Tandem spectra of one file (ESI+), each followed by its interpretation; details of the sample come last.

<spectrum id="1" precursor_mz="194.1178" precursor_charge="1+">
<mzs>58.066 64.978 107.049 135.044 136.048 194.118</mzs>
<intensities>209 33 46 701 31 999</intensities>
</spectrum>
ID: Tentatively (4-carboxyphenyl)methyl-trimethylazanium, C[N+](C)(C)Cc1ccc(C(=O)O)cc1 (C11H16NO2, [M]+). It comes off at 7.1 min.
Structure candidates for C11H16NO2 [M]+, most likely first: (4-carboxyphenyl)methyl-trimethylazanium, C[N+](C)(C)Cc1ccc(C(=O)O)cc1 58%; (3-carboxyphenyl)methyl-trimethylazanium, C[N+](C)(C)Cc1cccc(C(=O)O)c1 6%; other 36%

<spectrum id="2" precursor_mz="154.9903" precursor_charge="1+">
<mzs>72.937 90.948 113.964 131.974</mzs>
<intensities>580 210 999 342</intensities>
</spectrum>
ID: Likely inorganic or metal-containing ion. It comes off at 7.2 min.

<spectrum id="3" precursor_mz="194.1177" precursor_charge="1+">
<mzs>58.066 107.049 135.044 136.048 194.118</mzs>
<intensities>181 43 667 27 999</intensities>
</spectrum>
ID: Tentatively (4-carboxyphenyl)methyl-trimethylazanium, C[N+](C)(C)Cc1ccc(C(=O)O)cc1 (C11H16NO2, [M]+). It comes off at 8.1 min.
Structure candidates for C11H16NO2 [M]+, most likely first: (4-carboxyphenyl)methyl-trimethylazanium, C[N+](C)(C)Cc1ccc(C(=O)O)cc1 58%; (3-carboxyphenyl)methyl-trimethylazanium, C[N+](C)(C)Cc1cccc(C(=O)O)c1 6%; other 36%

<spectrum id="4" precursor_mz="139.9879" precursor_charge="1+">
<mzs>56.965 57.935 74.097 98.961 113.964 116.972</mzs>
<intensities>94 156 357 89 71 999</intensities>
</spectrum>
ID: Likely inorganic or metal-containing ion. This scan alone may not settle the call. It comes off at 7.8 min.

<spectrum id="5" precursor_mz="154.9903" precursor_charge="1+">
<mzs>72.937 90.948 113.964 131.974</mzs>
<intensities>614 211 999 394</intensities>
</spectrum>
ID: Likely inorganic or metal-containing ion. It comes off at 7.7 min.

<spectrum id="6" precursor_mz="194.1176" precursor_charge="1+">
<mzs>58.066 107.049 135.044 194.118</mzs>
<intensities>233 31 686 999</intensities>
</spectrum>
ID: Tentatively (4-carboxyphenyl)methyl-trimethylazanium, C[N+](C)(C)Cc1ccc(C(=O)O)cc1 (C11H16NO2, [M]+). It comes off at 7.6 min.
Structure candidates for C11H16NO2 [M]+, most likely first: (4-carboxyphenyl)methyl-trimethylazanium, C[N+](C)(C)Cc1ccc(C(=O)O)cc1 58%; (3-carboxyphenyl)methyl-trimethylazanium, C[N+](C)(C)Cc1cccc(C(=O)O)c1 6%; other 36%

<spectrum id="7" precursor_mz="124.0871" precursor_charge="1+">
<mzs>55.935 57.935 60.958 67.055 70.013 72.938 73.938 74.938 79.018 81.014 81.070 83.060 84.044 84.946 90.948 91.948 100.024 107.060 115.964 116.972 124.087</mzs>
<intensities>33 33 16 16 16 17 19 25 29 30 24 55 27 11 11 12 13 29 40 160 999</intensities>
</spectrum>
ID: Ion formula C6H10N3+; adduct and structure open. It comes off at 7.4 min.

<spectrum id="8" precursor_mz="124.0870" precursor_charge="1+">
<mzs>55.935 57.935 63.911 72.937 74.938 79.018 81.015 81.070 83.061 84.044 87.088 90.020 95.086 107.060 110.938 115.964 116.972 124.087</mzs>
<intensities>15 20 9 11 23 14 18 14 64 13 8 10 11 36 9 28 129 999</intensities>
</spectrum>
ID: Ion formula C6H10N3+; adduct and structure open. It comes off at 7.9 min.

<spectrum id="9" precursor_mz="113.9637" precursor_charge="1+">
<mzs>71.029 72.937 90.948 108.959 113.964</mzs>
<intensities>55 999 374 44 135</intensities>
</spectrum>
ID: Reads as iron adduct ion (FeC2H4NO+). It comes off at 8.0 min.

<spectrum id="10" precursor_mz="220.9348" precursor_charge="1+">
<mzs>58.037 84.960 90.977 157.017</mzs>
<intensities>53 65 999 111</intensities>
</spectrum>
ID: Likely inorganic or metal-containing ion. It comes off at 6.9 min.

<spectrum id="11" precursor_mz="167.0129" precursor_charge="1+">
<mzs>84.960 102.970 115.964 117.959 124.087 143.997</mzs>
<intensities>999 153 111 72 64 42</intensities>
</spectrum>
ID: Likely inorganic or metal-containing ion. It comes off at 7.6 min.

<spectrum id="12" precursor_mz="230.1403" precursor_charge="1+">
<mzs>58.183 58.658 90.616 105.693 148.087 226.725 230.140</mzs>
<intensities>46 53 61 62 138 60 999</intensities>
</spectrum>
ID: Ion formula C12H16N5+; adduct and structure open. This scan alone may not settle the call. It comes off at 7.4 min.

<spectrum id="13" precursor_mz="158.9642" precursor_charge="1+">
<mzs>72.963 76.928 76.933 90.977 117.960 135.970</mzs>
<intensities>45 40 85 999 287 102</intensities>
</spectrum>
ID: Likely inorganic or metal-containing ion. It comes off at 7.2 min.

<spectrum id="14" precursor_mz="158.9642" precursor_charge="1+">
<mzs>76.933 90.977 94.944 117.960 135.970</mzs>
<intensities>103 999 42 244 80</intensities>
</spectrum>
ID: Likely inorganic or metal-containing ion. It comes off at 7.7 min.

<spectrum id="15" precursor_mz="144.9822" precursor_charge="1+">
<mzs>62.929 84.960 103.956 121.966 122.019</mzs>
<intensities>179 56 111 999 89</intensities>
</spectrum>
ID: Likely inorganic or metal-containing ion. It comes off at 8.0 min.

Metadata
Mass spectrometer: Q Exactive
Run type: blank
Method: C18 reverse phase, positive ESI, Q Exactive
Study: SD Zoo - Rhino fecal samples 2019
